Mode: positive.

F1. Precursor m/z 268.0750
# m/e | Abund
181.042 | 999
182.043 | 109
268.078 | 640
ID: Tentative formulas, best first: C11H14N3O3S+ (59% of fragment height). Top candidate: [M+H]+ of C11H13N3O3S. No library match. RT 90 s.

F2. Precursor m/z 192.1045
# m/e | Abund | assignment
91.053 | 104 | C7H7+
97.062 | 53 | 
115.075 | 109 | C6H11O2+
129.035 | 51 | C6H9OS+
129.984 | 58 | 
139.016 | 60 | 
142.013 | 46 | 
161.041 | 120 | 
167.972 | 44 | 
170.044 | 287 | 
175.078 | 999 | C8H15O2S+
179.050 | 412 | 
182.056 | 148 | 
188.932 | 55 | 
192.106 | 194 | precursor
ID: Ion formula probably C8H18NO2S+. A better scan would help confirm this. RT 132 s.

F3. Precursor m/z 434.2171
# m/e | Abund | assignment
199.107 | 21 | 
201.134 | 19 | 
258.187 | 240 | C17H24NO+
259.190 | 58 | 
303.071 | 11 | 
434.218 | 999 | precursor
ID: Ion formula probably C23H32NO7+. A better scan would help confirm this. RT 129 s.
Chance of each structure for C23H31NO7 [M+H]+: 0.24 dextrorphan O-glucuronide, CN1CCC23CCCCC2C1Cc1ccc(OC2OC(C(=O)O)C(O)C(O)C2O)cc13 | 0.03 CN1CCC23CCC1CC2CCc1ccc(OC2OC(C(=O)O)C(O)C(O)C2O)cc13 | 0.73 not listed

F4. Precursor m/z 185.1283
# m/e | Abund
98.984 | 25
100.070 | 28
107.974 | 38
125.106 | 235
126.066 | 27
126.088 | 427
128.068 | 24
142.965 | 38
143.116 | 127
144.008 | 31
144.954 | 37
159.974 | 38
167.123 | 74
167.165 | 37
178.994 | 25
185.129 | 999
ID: The ion is C9H17N2O2+. A better scan would help confirm this. RT 74 s.

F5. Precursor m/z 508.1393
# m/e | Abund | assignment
136.073 | 96 | 
151.097 | 286 | C6H15O4+
152.101 | 52 | 
168.099 | 141 | 
180.046 | 43 | C9H10NOS+
198.058 | 999 | C9H12NO2S+
199.060 | 134 | 
200.052 | 45 | 
311.090 | 70 | 
508.139 | 204 | precursor
ID: Ion formula probably C22H26N3O9S+. RT 126 s.
Chance of each structure for C22H25N3O9S [M+H]+: 0.14 COc1c(C)cnc(CS(=O)c2nc3ccc(OC4OC(C(=O)O)C(O)C(O)C4O)cc3[nH]2)c1C (in silico) | 0.86 not listed

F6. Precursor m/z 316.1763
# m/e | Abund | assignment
85.025 | 44 | 
85.061 | 46 | 
105.027 | 42 | 
134.097 | 66 | 
137.058 | 42 | C8H9O2+ (*COC(=O)c1ccccc1)
144.103 | 56 | 
148.935 | 50 | 
149.059 | 999 | C9H9O2+ (*CCOC(=O)c1ccccc1)
150.062 | 81 | 
180.072 | 44 | 
194.924 | 50 | 
199.094 | 44 | C10H15O4+
211.100 | 42 | 
214.968 | 87 | 
244.983 | 42 | 
257.098 | 42 | 
316.174 | 251 | precursor
ID: [M+NH4]+ of C15H22O6, probably 2-[2-[2-(2-hydroxyethoxy)ethoxy]ethoxy]ethyl benzoate, O=C(OCCOCCOCCOCCO)c1ccccc1. RT 127 s.
Chance of each structure for C15H22O6 [M+NH4]+: 0.71 2-[2-[2-(2-hydroxyethoxy)ethoxy]ethoxy]ethyl benzoate, O=C(OCCOCCOCCOCCO)c1ccccc1 | 0.29 not listed

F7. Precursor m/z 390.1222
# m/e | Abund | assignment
138.089 | 22 | C8H12NO+
150.088 | 25 | 
166.083 | 31 | 
196.077 | 83 | C10H14NOS+
214.089 | 381 | C10H16NO2S+
254.033 | 15 | C7H12NO7S+
309.187 | 17 | 
342.112 | 20 | 
390.123 | 999 | precursor
ID: Ion C16H24NO8S+, likely [M]+ of C16H24NO8S; structure open. A better scan would help confirm this. RT 122 s.
Chance of each structure for C16H24NO8S [M]+: 0.12 COc1cc(C=CC(=O)OCC[N+](C)(C)C)cc(OC)c1OS(=O)(=O)O (in silico) | 0.88 not listed

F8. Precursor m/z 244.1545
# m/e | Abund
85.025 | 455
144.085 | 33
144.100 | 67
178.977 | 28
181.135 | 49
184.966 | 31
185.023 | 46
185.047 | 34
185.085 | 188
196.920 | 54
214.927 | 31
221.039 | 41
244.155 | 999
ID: The ion is C12H22NO4+. A better scan would help confirm this. RT 118 s.

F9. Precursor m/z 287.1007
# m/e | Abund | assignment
123.050 | 33 | 
123.078 | 12 | C6H12NaO+
124.052 | 9 | 
151.044 | 13 | 
159.039 | 11 | 
161.040 | 13 | 
169.059 | 51 | 
171.109 | 9 | 
184.071 | 11 | 
198.132 | 8 | 
206.048 | 10 | 
207.115 | 8 | 
212.095 | 9 | 
232.011 | 12 | 
235.047 | 8 | 
241.152 | 11 | 
242.077 | 14 | C12H13NNaO3+
260.087 | 10 | C12H15NNaO4+
269.971 | 7 | 
270.024 | 13 | 
270.073 | 105 | C13H13NNaO4+
271.074 | 41 | 
285.199 | 11 | 
287.100 | 999 | precursor
ID: Ion formula probably C13H16N2NaO4+. RT 129 s.
Chance of each structure for C13H16N2O4 [M+Na]+: 0.13 Phenylacetylglutamine, NC(=O)CCC(NC(=O)Cc1ccccc1)C(=O)O | 0.87 not listed

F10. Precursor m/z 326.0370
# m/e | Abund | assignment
85.024 | 33 | 
150.050 | 23 | 
162.011 | 24 | C7H4N3S+
179.000 | 22 | 
208.994 | 23 | C7H5N4S2+
209.157 | 19 | 
218.007 | 25 | 
232.032 | 42 | 
233.029 | 21 | 
234.017 | 29 | C10H8N3S2+
236.041 | 20 | 
237.119 | 23 | 
250.108 | 23 | 
251.105 | 19 | 
251.998 | 39 | C8H6N5OS2+
260.020 | 25 | C10H6N5O2S+
261.030 | 62 | 
262.044 | 27 | 
263.998 | 59 | C9H6N5OS2+ (*c1sc2nc3nc(N)[nH]c(=O)c3nc2c1SC)
264.105 | 24 | 
279.025 | 31 | 
280.006 | 53 | 
287.117 | 32 | 
296.025 | 45 | C10H10N5O2S2+
302.230 | 28 | 
308.026 | 222 | C11H10N5O2S2+
309.032 | 37 | 
326.037 | 999 | precursor
ID: [M+H]+ of C11H11N5O3S2, probably Urothion, CSc1c(C(O)CO)sc2nc3nc(N)[nH]c(=O)c3nc12. RT 124 s.
Chance of each structure for C11H11N5O3S2 [M+H]+: 0.76 Urothion, CSc1c(C(O)CO)sc2nc3nc(N)[nH]c(=O)c3nc12 | 0.24 not listed

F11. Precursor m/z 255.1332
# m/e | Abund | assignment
133.079 | 43 | 
148.110 | 423 | C10H14N+
163.120 | 82 | 
175.122 | 999 | C11H15N2+
176.124 | 121 | 
192.098 | 53 | 
219.110 | 47 | 
237.121 | 260 | C12H17N2O3+
ID: [M+H]+ of C12H18N2O4; best candidate, uncertain: pyrraline, NC(CCCCn1c(C=O)ccc1CO)C(=O)O. Class: Carboxylic acids and derivatives. RT 71 s.
Chance of each structure for C12H18N2O4 [M+H]+: 0.65 pyrraline, NC(CCCCn1c(C=O)ccc1CO)C(=O)O | 0.03 NCCCCC(C(=O)O)n1c(C=O)ccc1CO (in silico) | 0.32 not listed

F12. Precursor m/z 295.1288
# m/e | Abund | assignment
84.039 | 54 | 
114.064 | 51 | 
120.077 | 407 | 
121.081 | 71 | 
130.049 | 122 | C5H8NO3+
131.052 | 86 | 
132.053 | 56 | 
146.052 | 71 | 
152.077 | 101 | 
165.080 | 62 | 
166.087 | 999 | C9H12NO2+
167.084 | 146 | C13H11+
168.062 | 65 | 
175.019 | 62 | 
176.982 | 65 | 
186.087 | 125 | 
211.018 | 74 | 
221.055 | 51 | C10H9N2O4+
224.043 | 59 | 
231.042 | 119 | 
232.086 | 122 | 
233.150 | 71 | 
268.039 | 68 | 
277.060 | 62 | 
278.126 | 92 | 
280.108 | 56 | 
293.172 | 48 | 
295.125 | 404 | precursor
ID: [M+H]+ of C14H18N2O5; best candidate, uncertain: Glutamylphenylalanine, NC(CCC(=O)NC(Cc1ccccc1)C(=O)O)C(=O)O. RT 123 s.
Chance of each structure for C14H18N2O5 [M+H]+: 0.56 Glutamylphenylalanine, NC(CCC(=O)NC(Cc1ccccc1)C(=O)O)C(=O)O | 0.08 CC(=O)NC(CO)C(=O)NC(Cc1ccccc1)C(=O)O | 0.36 not listed

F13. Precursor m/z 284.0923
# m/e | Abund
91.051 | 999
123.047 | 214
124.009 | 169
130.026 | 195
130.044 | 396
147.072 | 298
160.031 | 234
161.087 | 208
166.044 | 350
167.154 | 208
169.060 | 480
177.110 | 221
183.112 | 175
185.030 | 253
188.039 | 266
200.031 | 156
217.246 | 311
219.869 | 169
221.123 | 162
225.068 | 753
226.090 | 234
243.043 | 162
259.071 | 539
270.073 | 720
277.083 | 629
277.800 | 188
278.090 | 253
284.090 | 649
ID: Formula: undetermined. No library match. RT 131 s.

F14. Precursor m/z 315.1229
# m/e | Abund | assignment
105.028 | 64 | 
123.052 | 80 | 
149.058 | 999 | C9H9O2+
150.047 | 51 | 
175.960 | 83 | 
232.972 | 58 | 
233.074 | 80 | 
234.904 | 64 | 
237.219 | 61 | 
277.915 | 147 | 
287.998 | 70 | 
ID: [M+H]+ of C18H18O5; best candidate, uncertain: Diethylene glycol dibenzoate, O=C(OCCOCCOC(=O)c1ccccc1)c1ccccc1. RT 105 s.
Chance of each structure for C18H18O5 [M+H]+: 0.68 Diethylene glycol dibenzoate, O=C(OCCOCCOC(=O)c1ccccc1)c1ccccc1 | 0.32 not listed

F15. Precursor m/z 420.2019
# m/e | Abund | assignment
95.084 | 22 | C7H11+
121.025 | 25 | 
141.020 | 21 | 
143.098 | 19 | 
157.057 | 22 | 
201.134 | 29 | 
205.060 | 29 | 
216.146 | 23 | 
216.969 | 19 | 
220.006 | 29 | 
227.145 | 20 | 
230.080 | 15 | C13H12NO3+
244.171 | 206 | C16H22NO+
244.202 | 41 | 
245.163 | 23 | 
261.101 | 21 | 
262.883 | 21 | 
264.974 | 17 | 
279.010 | 23 | 
283.060 | 19 | 
319.096 | 25 | 
340.938 | 26 | 
383.085 | 18 | 
411.498 | 23 | 
420.201 | 999 | precursor
ID: Ion C22H30NO7+, likely [M+H]+ of C22H29NO7; structure open. A better scan would help confirm this. RT 128 s.
Chance of each structure for C22H29NO7 [M+H]+: 0.35 O=C(O)C1OC(Oc2ccc3c(c2)C24CCCCC2C(C3)NCC4)C(O)C(O)C1O | 0.09 O=C(O)C1OC(Oc2ccc3c(c2)C24CCNC(CC2)CC4CC3)C(O)C(O)C1O | 0.56 not listed

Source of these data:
Organism or sample type: Homo sapiens
Instrument: maXis
Sample: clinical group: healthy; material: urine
Title: DrugMetabolism
Accession: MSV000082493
